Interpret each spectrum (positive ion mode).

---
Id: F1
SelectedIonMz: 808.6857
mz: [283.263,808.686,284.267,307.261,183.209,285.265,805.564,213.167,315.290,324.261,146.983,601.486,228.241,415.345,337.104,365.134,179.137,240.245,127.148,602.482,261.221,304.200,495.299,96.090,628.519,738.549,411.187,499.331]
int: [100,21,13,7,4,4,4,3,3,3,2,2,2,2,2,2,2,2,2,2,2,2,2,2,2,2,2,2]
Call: Ion formula probably C45H94NO10+. Observed at 10.7 min.
Structure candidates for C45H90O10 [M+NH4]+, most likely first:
  CCCCCCCCCCCCCCCC(=O)OCCOCCOCCOCCOCCOCCOCCOCCOCCCCCCCCCCCCC, p=0.48
  none of these, p=0.52

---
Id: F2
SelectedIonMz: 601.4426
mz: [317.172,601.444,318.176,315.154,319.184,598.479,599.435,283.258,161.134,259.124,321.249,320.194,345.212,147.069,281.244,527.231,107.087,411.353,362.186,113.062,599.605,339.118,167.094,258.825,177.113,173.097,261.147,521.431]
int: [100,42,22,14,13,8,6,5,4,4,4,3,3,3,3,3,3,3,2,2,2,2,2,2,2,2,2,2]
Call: Ion formula probably C37H61O6+. This scan alone may not settle the call. Observed at 10.8 min.

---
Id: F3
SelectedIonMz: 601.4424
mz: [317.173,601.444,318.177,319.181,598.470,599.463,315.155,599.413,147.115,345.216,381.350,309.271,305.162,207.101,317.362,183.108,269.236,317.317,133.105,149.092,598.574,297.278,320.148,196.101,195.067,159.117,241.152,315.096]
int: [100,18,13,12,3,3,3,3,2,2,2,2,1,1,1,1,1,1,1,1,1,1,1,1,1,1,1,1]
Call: Ion formula probably C37H61O6+. This scan alone may not settle the call. Observed at 10.8 min.

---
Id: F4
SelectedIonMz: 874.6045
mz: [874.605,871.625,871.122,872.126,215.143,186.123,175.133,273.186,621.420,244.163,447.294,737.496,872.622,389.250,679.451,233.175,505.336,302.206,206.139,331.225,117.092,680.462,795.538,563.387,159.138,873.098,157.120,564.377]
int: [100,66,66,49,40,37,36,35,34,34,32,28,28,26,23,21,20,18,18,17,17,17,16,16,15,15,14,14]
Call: Fragments with one fitting formula: 159.138 C9H19O2+. Observed at 10.8 min.

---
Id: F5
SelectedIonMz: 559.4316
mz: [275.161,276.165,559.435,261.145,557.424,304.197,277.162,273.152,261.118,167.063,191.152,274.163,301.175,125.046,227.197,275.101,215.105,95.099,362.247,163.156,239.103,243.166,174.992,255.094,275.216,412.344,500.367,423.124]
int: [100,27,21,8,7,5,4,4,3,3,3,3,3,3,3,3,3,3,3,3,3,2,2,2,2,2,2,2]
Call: Ion formula probably C33H60NaO5+. This scan alone may not settle the call. Observed at 11.0 min.

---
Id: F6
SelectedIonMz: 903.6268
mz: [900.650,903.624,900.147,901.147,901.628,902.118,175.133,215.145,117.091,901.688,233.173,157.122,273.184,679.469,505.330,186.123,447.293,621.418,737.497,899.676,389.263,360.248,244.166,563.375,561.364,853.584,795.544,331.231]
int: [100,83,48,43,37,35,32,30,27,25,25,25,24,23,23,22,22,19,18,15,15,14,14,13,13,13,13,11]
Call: Fragments with one fitting formula: 117.091 C6H13O2+. Observed at 11.0 min.

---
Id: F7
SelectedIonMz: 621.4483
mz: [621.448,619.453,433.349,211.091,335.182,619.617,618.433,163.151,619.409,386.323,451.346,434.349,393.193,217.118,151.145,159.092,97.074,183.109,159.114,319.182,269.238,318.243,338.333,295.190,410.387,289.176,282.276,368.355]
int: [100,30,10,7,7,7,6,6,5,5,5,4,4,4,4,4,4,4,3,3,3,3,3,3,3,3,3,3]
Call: Ion formula probably C38H62NaO5+. This ion alone may not settle the call. Observed at 11.0 min.

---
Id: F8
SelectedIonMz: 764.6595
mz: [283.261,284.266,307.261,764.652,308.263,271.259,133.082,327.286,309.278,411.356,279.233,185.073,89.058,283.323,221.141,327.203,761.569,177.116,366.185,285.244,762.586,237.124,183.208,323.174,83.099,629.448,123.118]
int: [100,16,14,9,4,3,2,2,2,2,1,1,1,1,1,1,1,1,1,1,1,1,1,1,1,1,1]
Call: Ion formula probably C43H90NO9+. Observed at 11.0 min.
Structure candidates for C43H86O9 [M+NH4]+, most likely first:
  CCCCCCCCCCCCCCCC(=O)OCCOCCOCCOCCOCCOCCOCCOCCCCCCCCCCCCC, p=0.48
  none of these, p=0.52

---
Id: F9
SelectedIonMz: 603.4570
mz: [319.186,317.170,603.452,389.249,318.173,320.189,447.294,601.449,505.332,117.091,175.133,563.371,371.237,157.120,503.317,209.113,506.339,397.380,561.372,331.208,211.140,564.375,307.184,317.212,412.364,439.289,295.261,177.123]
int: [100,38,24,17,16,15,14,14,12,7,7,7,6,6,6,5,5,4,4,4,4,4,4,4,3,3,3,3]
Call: Ion formula probably C35H64NaO6+. Observed at 11.0 min.
Structure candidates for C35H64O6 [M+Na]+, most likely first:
  Giganin, CCCCCCCCCCCCCCC(O)C(O)CCC=CCCC(O)CCCCCC(O)CC1=CC(C)OC1=O, p=0.10
  Murisolin, CCCCCCCCCCCCC(O)C1CCC(C(O)CCCCCCCCCCC(O)CC2=CC(C)OC2=O)O1, p=0.05
  CCCCCCCCCCCCCCC(O)C1CC(O)C(CCCCCCCCCC(O)CC2=CC(C)OC2=O)O1, p=0.04
  Corossoline, CCCCCCCCCCCCC(O)C1CCC(C(O)CCCCC(O)CCCCCCCC2=CC(C)OC2=O)O1, p=0.04
  Longifolicin, CCCCCCCCCCCCCCC(O)C1CCC(C(O)CCC(O)CCCCCCCC2=CC(C)OC2=O)O1, p=0.03
  none of these, p=0.74

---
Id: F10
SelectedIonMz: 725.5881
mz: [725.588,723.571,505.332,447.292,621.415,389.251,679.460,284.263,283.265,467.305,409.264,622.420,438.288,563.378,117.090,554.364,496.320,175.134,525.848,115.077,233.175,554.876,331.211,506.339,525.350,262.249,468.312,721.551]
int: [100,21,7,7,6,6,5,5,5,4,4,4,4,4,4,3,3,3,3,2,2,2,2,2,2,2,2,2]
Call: Ion formula probably C41H82NaO8+. This ion alone may not settle the call. Observed at 11.1 min.

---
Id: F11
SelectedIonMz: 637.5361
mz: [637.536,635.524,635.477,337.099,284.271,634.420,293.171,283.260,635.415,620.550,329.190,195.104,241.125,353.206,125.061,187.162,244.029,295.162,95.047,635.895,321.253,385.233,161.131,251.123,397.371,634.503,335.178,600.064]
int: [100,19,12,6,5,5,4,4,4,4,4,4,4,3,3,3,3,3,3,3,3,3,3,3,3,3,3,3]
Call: Ion formula probably C39H73O6+. This scan alone may not settle the call. Observed at 11.1 min.

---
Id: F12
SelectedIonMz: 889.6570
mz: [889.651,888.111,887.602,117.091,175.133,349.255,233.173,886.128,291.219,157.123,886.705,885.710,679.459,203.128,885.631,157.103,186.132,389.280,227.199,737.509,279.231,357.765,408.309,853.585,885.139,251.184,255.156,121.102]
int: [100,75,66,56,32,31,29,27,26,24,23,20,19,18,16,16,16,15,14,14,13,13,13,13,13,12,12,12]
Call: Fragments with one fitting formula: 157.123 C9H17O2+, 121.102 C9H13+, 117.091 C6H13O2+. Observed at 11.1 min.

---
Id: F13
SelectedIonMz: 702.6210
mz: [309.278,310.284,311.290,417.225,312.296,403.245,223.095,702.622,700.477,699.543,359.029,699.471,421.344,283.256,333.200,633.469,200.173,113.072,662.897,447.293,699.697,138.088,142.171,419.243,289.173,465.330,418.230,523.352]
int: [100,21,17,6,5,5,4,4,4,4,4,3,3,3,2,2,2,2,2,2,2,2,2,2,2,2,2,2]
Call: Ion formula probably C41H84NO7+. Observed at 11.1 min.

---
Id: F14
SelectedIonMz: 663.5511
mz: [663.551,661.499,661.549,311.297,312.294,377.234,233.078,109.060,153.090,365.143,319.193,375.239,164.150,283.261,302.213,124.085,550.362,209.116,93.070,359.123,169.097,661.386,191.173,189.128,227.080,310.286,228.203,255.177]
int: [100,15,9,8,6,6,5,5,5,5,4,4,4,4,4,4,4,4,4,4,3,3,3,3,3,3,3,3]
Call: Ion formula probably C41H75O6+. This scan alone may not settle the call. Observed at 11.1 min.

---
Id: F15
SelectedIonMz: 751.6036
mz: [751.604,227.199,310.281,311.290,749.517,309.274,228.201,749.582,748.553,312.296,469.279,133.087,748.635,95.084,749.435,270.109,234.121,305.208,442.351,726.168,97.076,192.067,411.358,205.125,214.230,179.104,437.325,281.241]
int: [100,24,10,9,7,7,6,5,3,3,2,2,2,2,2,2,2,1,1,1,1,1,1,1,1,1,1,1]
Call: Fragments with one fitting formula: 97.076 C5H9N2+, 95.084 C7H11+. Observed at 11.1 min.

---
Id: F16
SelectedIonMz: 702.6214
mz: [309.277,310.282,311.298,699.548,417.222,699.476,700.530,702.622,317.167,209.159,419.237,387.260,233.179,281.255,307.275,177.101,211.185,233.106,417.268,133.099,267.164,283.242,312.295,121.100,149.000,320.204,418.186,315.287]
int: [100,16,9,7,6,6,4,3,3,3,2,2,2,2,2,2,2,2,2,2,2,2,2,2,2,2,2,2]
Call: Ion formula probably C41H84NO7+. Observed at 11.1 min.

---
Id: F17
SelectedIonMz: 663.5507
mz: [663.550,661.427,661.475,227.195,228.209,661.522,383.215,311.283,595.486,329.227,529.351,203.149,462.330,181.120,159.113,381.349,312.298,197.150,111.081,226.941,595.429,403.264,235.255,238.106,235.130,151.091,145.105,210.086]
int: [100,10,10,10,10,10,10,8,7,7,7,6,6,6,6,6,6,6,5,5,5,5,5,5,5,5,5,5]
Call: Ion formula probably C41H75O6+. This scan alone may not settle the call. Observed at 11.2 min.

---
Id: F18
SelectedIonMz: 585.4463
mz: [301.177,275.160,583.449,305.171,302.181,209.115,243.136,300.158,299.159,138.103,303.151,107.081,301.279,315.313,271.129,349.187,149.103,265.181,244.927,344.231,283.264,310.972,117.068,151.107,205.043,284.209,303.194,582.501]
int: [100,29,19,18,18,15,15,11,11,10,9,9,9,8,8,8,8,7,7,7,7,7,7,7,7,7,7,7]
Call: Fragments with one fitting formula: 151.107 C5H15N2O3+, 107.081 C3H11N2O2+. Observed at 11.2 min.

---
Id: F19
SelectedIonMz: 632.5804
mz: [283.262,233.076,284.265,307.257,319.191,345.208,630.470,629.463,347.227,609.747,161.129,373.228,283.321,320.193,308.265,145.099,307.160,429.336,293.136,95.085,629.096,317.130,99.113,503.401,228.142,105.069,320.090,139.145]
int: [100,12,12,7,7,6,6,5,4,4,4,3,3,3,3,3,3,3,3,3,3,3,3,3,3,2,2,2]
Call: Ion formula probably C37H78NO6+. Observed at 11.2 min.

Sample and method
Acquired on: maXis
Study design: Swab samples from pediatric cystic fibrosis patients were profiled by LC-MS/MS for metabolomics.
Run type: blank
Method: maXis LC-MS/MS
Data set: Pediatric CF samples
Keywords: Cystic fibrosis, pediatric
Accession: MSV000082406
